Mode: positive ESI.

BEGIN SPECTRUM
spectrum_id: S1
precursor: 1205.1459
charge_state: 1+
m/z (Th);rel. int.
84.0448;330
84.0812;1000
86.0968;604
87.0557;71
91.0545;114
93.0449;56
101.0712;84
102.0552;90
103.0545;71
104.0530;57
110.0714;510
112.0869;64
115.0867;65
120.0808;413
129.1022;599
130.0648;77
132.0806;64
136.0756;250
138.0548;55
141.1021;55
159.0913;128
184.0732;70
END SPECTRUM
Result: Fragments with one fitting formula: 159.0913 C10H11N2+, 120.0808 C8H10N+, 110.0714 C5H8N3+, 102.0552 C4H8NO2+, 91.0545 C7H7+, 86.0968 C5H12N+, 84.0812 C5H10N+, 84.0448 C4H6NO+. No confident formula. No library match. It comes off at 354 s.

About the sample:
Species: Mus musculus
Instrument: Q Exactive Plus
Study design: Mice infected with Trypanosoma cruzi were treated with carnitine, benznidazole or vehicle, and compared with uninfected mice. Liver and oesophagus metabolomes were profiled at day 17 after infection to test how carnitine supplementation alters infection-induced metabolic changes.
Run details: time: 17 days after infection; treatment: infected, benznidazole; strain: C3H/HeJ; method: C8 column, positive mode, Q Exactive Plus; health: acute Chagas disease; material: liver
Project: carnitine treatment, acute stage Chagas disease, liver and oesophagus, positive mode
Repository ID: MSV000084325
